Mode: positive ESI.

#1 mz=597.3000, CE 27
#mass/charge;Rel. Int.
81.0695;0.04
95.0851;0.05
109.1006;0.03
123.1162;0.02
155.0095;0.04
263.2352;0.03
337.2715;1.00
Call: Likely the lipid LPI 18:2 (C27H49O12P, [M+H]+). Eluted at 103 s.
Annotated peaks: 95.0851 = C7H11+ | 337.2715 = C21H37O3+

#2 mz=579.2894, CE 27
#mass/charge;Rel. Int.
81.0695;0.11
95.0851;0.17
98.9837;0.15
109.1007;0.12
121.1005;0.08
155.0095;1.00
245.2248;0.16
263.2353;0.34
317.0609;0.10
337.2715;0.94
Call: Ion formula probably C27H48O11P+. Likely class: Glycerophospholipids. Eluted at 105 s.
Annotated peaks: 81.0695 = C6H9+ | 95.0851 = C7H11+ | 98.9837 = H4O4P+ | 109.1007 = C8H13+ | 121.1005 = C9H13+ | 155.0095 = C3H8O5P+ | 245.2248 = C18H29+ | 263.2353 = C18H31O+ | 337.2715 = C21H37O3+

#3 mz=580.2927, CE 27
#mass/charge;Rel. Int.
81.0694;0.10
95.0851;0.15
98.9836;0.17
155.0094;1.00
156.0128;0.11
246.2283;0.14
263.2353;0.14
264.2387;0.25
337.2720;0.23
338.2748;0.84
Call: Likely formula C27H47O11P ([M+H]+, ion C27H48O11P+). Likely class: Glycerophospholipids. The selected precursor is its M+1 isotope peak. Eluted at 106 s.

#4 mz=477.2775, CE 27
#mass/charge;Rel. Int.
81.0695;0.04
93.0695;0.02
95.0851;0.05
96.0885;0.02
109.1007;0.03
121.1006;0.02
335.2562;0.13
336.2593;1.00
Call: Ion formula probably C23H43NO7P+. The selected precursor is its M+1 isotope peak. Eluted at 107 s.

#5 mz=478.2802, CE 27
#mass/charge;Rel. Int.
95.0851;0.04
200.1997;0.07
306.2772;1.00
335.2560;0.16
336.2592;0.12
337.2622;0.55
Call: Mass differences fit C2H8NO4P to 337.2622. Ranked ion formulas (unconfirmed): C24H41NNaO7+ 0.09. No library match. The spectrum may be mixed. Eluted at 107 s.

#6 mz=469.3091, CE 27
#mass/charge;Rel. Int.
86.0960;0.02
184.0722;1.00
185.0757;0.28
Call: Ion formula C22H47NO7P+; adduct and structure open. Likely class: Glycerophospholipids. The selected precursor is its M+1 isotope peak. Eluted at 107 s.

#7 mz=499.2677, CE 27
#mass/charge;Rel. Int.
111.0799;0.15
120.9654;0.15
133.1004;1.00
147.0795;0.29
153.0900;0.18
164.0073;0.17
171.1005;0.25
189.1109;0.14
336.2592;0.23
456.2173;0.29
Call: Ion formula probably C29H39O7+. Eluted at 107 s.
Annotated peaks: 111.0799 = C7H11O+ | 133.1004 = C10H13+ | 147.0795 = C10H11O+ | 153.0900 = C9H13O2+ | 171.1005 = C9H15O3+ | 189.1109 = C9H17O4+

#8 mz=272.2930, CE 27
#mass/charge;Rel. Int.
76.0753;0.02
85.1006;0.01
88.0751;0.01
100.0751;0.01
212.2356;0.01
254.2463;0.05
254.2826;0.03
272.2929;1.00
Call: Ion formula probably C17H38NO+. Eluted at 108 s.
Annotated peaks: 76.0753 = C3H10NO+ | 85.1006 = C6H13+ | 88.0751 = C4H10NO+ | 212.2356 = C14H30N+ (loss of C3H8O) | 254.2826 = C17H36N+ (loss of H2O) | 272.2929 = C17H38NO+ (precursor)

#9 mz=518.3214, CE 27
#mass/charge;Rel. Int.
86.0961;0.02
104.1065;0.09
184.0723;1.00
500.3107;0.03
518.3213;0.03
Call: Likely formula C26H48NO7P ([M+H]+, ion C26H49NO7P+). Likely class: Glycerophospholipids. Eluted at 108 s.
Annotated peaks: 104.1065 = C5H14NO+ | 184.0723 = C5H15NO4P+ | 518.3213 = C26H49NO7P+ (precursor)

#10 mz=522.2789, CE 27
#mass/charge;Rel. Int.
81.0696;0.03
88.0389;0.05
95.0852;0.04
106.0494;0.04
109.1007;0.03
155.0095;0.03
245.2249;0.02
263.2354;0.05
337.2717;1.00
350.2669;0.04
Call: Low-mass fragments fit 88.0389 C3H6NO2+. Ranked ion formulas (unconfirmed): C24H45NO9P+ 0.19. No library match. Eluted at 109 s.

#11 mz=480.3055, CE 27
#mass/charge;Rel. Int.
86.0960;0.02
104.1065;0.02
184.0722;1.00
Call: Formula: undetermined. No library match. Eluted at 110 s.

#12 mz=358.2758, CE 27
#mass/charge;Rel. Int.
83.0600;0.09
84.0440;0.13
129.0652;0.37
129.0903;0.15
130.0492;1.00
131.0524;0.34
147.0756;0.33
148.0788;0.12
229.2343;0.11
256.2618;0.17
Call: [M+H]+ of C19H36N2O4; a weak lead is Gln-C14:0, CCCCCCCCCCCCCC(=O)NC(CCC(N)=O)C(=O)O or something close to it. The selected precursor is its M+1 isotope peak. Eluted at 113 s.

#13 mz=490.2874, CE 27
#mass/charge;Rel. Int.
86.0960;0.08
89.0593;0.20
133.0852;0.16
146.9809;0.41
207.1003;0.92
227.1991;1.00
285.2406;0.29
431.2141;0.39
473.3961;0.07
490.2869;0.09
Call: Likely the lipid LPC 14:0 (C22H46NO7P, [M+Na]+). A better scan would help confirm this. The spectrum may be mixed. Eluted at 113 s.
Annotated peaks: 86.0960 = C5H12N+ | 89.0593 = C4H9O2+ | 133.0852 = C6H13O3+ | 146.9809 = C2H5NaO4P+ | 207.1003 = C12H15O3+ | 227.1991 = C14H27O2+ | 285.2406 = C17H33O3+ | 431.2141 = C19H37NaO7P+ (loss of C3H9N) | 490.2869 = C22H46NNaO7P+ (precursor)

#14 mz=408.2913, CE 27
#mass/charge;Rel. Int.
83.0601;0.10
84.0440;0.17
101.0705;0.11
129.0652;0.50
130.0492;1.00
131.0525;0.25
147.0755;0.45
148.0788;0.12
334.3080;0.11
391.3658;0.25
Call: Ion formula probably C23H39N2O4+. The selected precursor is its M+1 isotope peak. Eluted at 113 s.

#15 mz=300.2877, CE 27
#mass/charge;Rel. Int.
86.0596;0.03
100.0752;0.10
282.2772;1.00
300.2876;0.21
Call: A weak lead: SPB 18:1;O2, C18H37NO2, [M+H]+. Eluted at 117 s.
Annotated peaks: 100.0752 = C5H10NO+ | 282.2772 = C18H36NO+ (loss of H2O) | 300.2876 = C18H38NO2+ (precursor)

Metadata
Organism or sample type: Helicoverpa armigera
Mass spectrometer: Thermo Fusion Tribrid Orbitrap
Study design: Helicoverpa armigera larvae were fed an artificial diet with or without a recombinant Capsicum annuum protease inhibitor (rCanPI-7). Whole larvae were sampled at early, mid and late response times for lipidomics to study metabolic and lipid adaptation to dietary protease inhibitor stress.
Material: whole larvae
Method: positive mode
Medium: artificial diet
Treatment: artificial diet with rCanPI-7 protease inhibitor
Time: mid response (12-24 h)
Title: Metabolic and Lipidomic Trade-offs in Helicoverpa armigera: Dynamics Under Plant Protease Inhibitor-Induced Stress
